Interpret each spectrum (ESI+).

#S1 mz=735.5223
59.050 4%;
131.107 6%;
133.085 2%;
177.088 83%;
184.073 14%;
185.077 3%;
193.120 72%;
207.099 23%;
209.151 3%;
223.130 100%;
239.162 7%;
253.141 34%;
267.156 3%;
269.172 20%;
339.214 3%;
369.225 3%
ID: Formula candidates: C37H76NaO12+ (98% of fragment height). Elutes at 8.1 min.

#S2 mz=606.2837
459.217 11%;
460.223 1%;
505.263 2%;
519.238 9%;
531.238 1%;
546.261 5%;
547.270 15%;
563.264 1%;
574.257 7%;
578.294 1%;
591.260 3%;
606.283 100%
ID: Neutral losses: CH4O to 574.257, C2H4O2 to 546.261. Elutes at 8.0 min.

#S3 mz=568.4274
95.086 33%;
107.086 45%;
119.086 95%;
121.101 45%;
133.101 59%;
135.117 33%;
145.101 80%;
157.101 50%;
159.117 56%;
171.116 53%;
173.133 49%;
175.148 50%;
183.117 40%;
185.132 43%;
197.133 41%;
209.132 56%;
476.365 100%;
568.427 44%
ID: By mass alone: 173.133 C13H17+, 171.116 C13H15+, 159.117 C12H15+, 157.101 C12H13+, 145.101 C11H13+, 135.117 C10H15+, 133.101 C10H13+, 121.101 C9H13+, 119.086 C9H11+, 107.086 C8H11+, 95.086 C7H11+. Formula candidates: C36H59NO2P+ (100% of fragment height). Elutes at 7.9 min.

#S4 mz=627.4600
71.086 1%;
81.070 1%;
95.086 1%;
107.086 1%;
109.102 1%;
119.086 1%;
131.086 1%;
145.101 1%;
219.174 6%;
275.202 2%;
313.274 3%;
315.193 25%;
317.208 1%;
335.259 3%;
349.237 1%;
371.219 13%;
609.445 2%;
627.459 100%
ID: Ion formula probably C37H64NaO6+. Elutes at 8.1 min.
Fragment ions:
m/z 81.070 C6H9+
m/z 109.102 C8H13+
m/z 219.174 C15H23O+
m/z 275.202 C18H27O2+
m/z 313.274 C19H37O3+
m/z 315.193 C18H28NaO3+
m/z 335.259 C21H35O3+
m/z 349.237 C21H33O4+
m/z 371.219 C21H32NaO4+
m/z 627.459 precursor

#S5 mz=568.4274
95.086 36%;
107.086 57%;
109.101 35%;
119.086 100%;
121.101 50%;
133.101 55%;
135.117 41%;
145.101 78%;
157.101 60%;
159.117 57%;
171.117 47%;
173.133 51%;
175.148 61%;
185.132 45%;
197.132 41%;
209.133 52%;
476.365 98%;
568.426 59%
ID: By mass alone: 173.133 C13H17+, 171.117 C13H15+, 159.117 C12H15+, 157.101 C12H13+, 145.101 C11H13+, 135.117 C10H15+, 133.101 C10H13+, 121.101 C9H13+, 119.086 C9H11+, 109.101 C8H13+, 107.086 C8H11+, 95.086 C7H11+. Formula candidates: C36H59NO2P+ (100% of fragment height). Elutes at 7.9 min.

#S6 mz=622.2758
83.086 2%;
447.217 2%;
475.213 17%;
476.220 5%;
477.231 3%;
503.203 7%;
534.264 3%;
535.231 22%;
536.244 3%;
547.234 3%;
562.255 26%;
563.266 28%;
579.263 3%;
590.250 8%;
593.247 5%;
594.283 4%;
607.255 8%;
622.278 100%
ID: Neutral losses: CO to 594.283, CH4O to 590.250, C2H4O2 to 562.255, C6H10O4 to 476.220. By mass alone: 83.086 C6H11+. Formula candidates: C33H40N3O9+ (88% of fragment height). Elutes at 8.0 min.

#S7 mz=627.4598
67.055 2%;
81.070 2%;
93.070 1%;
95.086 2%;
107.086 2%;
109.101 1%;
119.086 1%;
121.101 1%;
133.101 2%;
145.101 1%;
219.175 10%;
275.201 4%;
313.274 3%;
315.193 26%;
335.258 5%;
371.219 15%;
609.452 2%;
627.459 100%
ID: Ion formula probably C37H64NaO6+. Elutes at 8.1 min.
Fragment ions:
m/z 67.055 C5H7+
m/z 81.070 C6H9+
m/z 93.070 C7H9+
m/z 95.086 C7H11+
m/z 107.086 C8H11+
m/z 109.101 C8H13+
m/z 119.086 C9H11+
m/z 121.101 C9H13+
m/z 133.101 C10H13+
m/z 145.101 C11H13+
m/z 219.175 C15H23O+
m/z 275.201 C18H27O2+
m/z 313.274 C19H37O3+
m/z 315.193 C18H28NaO3+
m/z 335.258 C21H35O3+
m/z 371.219 C21H32NaO4+
m/z 609.452 C37H62NaO5+ loss of H2O
m/z 627.459 precursor

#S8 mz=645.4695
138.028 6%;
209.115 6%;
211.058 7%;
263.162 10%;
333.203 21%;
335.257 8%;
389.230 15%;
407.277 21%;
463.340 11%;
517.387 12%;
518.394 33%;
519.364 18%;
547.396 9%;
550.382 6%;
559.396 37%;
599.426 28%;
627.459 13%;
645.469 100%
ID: C37H66NaO7+; most likely C37H66O7 as [M+Na]+. No structure assigned. Estimated probability 0.89. Elutes at 8.1 min.
Fragment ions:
m/z 209.115 C10H18NaO3+
m/z 211.058 C8H12NaO5+
m/z 263.162 C14H24NaO3+
m/z 333.203 C18H30NaO4+
m/z 335.257 C19H36NaO3+
m/z 389.230 C21H34NaO5+
m/z 407.277 C22H40NaO5+
m/z 463.340 C26H48NaO5+
m/z 519.364 C29H52NaO6+
m/z 547.396 C31H56NaO6+ loss of C6H10O
m/z 559.396 C32H56NaO6+ loss of C5H10O
m/z 599.426 C35H60NaO6+ loss of C2H6O
m/z 627.459 C37H64NaO6+ loss of H2O
m/z 645.469 precursor

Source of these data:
Species: Cymbopogon citratus
Acquired on: Orbitrap Fusion
Material: flower
Setting: botanical garden, adult live plants
Dataset: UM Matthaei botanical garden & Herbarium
